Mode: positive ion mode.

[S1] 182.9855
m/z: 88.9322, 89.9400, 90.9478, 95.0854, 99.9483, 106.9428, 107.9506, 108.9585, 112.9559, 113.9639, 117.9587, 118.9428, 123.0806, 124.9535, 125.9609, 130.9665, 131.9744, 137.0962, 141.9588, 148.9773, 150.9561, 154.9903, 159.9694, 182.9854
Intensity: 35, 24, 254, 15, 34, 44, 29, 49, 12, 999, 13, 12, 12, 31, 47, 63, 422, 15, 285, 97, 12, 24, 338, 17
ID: Probably not a sample metabolite as such: iron adduct ion, FeC5H7N2O2+. (p = 0.91). RT 0.5 min.

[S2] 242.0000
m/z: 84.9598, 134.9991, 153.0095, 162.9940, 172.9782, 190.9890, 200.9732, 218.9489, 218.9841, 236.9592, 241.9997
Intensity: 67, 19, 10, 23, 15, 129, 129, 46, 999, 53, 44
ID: Likely inorganic or metal-containing ion. (p = 0.80). RT 0.6 min.

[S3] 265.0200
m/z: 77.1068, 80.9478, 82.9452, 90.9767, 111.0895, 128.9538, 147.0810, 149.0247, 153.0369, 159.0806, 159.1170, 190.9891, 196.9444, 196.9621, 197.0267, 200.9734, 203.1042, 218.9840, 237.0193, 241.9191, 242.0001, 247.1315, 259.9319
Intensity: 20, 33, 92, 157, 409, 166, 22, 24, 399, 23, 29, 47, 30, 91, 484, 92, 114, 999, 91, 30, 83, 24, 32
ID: Likely inorganic or metal-containing ion. A better scan would help confirm this. (p = 0.78). RT 0.6 min.

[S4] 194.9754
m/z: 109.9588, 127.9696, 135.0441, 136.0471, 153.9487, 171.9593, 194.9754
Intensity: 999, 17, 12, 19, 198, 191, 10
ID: Likely inorganic or metal-containing ion. (p = 0.80). RT 0.6 min.

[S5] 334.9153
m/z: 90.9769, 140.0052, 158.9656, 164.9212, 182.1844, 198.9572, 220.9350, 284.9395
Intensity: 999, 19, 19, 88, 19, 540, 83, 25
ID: Likely inorganic or metal-containing ion. (p = 0.80). RT 0.6 min.

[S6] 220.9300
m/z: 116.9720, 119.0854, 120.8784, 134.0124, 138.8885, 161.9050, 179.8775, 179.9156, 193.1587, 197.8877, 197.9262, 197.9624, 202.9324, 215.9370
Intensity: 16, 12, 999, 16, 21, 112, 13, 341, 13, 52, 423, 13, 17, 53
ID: Likely inorganic or metal-containing ion. (p = 0.80). RT 0.6 min.

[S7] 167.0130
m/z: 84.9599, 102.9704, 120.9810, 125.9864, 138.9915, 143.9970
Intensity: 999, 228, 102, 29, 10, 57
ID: Likely inorganic or metal-containing ion. (p = 0.80). RT 0.7 min.

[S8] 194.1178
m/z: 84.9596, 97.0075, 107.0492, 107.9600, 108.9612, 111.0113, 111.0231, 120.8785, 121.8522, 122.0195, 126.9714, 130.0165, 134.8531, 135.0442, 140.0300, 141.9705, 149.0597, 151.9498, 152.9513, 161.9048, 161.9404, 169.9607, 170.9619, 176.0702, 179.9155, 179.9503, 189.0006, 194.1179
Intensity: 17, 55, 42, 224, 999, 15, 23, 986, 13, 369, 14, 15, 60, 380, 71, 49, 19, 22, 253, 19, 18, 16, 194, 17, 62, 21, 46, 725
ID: Tentative composition C11H16NO2+. Some main peaks are unassigned, so the spectrum may be mixed. RT 0.7 min.

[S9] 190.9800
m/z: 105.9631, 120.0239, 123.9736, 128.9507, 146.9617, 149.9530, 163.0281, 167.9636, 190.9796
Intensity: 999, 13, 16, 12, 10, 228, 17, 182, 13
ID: Likely inorganic or metal-containing ion. (p = 0.80). RT 0.7 min.

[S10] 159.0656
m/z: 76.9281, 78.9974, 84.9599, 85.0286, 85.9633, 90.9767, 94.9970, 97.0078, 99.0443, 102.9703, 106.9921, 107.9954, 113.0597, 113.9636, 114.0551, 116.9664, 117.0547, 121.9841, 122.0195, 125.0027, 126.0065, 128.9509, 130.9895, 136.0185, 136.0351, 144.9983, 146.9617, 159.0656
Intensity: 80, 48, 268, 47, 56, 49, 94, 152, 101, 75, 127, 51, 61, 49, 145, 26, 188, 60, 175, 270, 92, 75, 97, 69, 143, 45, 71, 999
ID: Ion formula C7H11O4+; adduct and structure open. A better scan would help confirm this. RT 0.7 min.

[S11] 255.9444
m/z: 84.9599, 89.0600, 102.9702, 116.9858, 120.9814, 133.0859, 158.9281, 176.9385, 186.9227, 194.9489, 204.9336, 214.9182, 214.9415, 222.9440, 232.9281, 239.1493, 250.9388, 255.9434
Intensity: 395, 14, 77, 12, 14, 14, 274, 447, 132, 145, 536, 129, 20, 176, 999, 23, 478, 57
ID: Likely inorganic or metal-containing ion. (p = 0.80). RT 0.7 min.

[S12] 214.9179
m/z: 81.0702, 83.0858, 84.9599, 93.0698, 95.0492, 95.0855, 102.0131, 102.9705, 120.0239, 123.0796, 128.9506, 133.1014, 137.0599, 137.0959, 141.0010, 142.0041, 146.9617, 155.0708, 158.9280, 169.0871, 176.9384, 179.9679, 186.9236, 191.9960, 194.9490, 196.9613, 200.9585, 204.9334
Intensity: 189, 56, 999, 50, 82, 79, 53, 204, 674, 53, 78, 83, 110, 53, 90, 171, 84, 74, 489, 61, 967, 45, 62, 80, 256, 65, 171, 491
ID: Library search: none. Formula: undetermined. RT 0.8 min.

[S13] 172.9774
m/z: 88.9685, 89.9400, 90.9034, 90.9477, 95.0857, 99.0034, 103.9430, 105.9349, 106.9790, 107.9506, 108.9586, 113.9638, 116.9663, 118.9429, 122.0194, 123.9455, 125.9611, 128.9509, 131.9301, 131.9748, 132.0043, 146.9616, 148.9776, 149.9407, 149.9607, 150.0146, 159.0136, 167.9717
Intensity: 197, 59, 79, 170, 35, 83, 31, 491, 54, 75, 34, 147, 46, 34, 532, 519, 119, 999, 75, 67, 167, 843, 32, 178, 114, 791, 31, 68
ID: Likely inorganic or metal-containing ion. (p = 0.80). RT 0.8 min.

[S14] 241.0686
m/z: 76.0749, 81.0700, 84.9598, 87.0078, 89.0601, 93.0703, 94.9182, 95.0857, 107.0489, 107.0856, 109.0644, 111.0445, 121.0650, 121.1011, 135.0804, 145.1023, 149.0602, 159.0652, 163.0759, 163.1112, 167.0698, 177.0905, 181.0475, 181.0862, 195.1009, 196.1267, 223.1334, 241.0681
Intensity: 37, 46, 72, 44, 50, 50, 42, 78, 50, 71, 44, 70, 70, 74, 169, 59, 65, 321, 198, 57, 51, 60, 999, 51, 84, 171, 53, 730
annotation: -, C6H9+ (C3H5NaO6 lost), -, C3H3O3+ (C6H11NaO3 lost), C4H9O2+ (C5H5NaO4 lost), C7H9+ (C2H5NaO6 lost), -, C7H11+ (C2H3NaO6 lost), C7H7O+ (C2H7NaO5 lost), -, C7H9O+ (C2H5NaO5 lost), C6H7O2+ (C3H7NaO4 lost), C8H9O+ (CH5NaO5 lost), -, -, -, C9H9O2+ (H5NaO4 lost), C7H11O4+ (C2H3NaO2 lost), -, -, C9H11O3+ (H3NaO3 lost), -, C7H10NaO4+ (C2H4O2 lost), -, -, -, -, precursor
ID: C9H14NaO6+; most likely C9H14O6 as [M+Na]+. No structure assigned. (p = 0.81). RT 0.9 min.

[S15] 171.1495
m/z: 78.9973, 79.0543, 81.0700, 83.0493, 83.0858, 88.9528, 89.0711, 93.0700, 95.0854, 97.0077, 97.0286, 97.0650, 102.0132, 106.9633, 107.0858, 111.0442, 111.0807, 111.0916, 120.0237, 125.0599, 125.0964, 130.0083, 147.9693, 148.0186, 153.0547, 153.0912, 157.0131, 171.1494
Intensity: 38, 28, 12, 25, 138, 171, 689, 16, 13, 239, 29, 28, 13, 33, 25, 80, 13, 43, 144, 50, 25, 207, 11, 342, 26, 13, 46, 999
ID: C9H19N2O+; most likely C9H18N2O as [M+H]+. No structure assigned. RT 0.9 min.

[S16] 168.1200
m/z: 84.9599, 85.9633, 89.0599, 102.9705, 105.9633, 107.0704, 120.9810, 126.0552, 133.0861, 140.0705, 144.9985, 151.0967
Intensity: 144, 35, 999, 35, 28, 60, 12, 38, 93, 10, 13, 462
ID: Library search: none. Formula: undetermined. RT 1.0 min.

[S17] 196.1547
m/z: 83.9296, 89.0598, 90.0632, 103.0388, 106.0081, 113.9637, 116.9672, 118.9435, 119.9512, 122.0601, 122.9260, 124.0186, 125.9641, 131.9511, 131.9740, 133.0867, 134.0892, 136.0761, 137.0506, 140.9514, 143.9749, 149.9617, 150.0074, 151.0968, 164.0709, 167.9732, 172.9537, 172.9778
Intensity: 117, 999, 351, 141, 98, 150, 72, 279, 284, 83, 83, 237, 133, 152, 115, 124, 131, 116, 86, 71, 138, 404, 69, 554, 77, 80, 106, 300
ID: Tentative composition C8H22NO4+. A better scan would help confirm this. RT 1.0 min.

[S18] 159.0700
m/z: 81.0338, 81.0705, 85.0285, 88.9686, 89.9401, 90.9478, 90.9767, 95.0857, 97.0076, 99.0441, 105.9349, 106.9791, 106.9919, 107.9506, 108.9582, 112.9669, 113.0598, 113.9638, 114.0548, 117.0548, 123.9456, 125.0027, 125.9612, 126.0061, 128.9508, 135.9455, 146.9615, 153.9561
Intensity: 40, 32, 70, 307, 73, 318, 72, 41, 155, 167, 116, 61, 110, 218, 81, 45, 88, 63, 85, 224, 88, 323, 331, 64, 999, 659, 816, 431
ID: Likely inorganic or metal-containing ion. A better scan would help confirm this. (p = 0.78). RT 1.0 min.

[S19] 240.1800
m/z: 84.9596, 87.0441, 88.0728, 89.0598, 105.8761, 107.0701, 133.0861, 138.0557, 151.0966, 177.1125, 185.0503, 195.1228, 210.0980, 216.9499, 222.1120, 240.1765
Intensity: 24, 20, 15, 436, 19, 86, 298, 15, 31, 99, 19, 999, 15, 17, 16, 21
annotation: -, -, -, C4H9O2+ (C6H17NO3 lost), -, C4H11O3+ (*OCCOCCO), -, -, -, C8H17O4+ (C2H9NO lost), -, C8H19O5+ (C2H7N lost), -, -, -, -
ID: Likely 3,6,9,12-Tetraoxatetradecan-1-ol, CCOCCOCCOCCOCCO (C10H22O5, [M+NH4]+). Class: Organooxygen compounds. (p = 0.72). RT 1.1 min.
Candidates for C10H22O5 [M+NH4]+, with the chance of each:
  3,6,9,12-Tetraoxatetradecan-1-ol, CCOCCOCCOCCOCCO: 0.72
  something else: 0.28

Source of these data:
Source given for the study: environmental samples
Mass spectrometer: Q Exactive
Preparation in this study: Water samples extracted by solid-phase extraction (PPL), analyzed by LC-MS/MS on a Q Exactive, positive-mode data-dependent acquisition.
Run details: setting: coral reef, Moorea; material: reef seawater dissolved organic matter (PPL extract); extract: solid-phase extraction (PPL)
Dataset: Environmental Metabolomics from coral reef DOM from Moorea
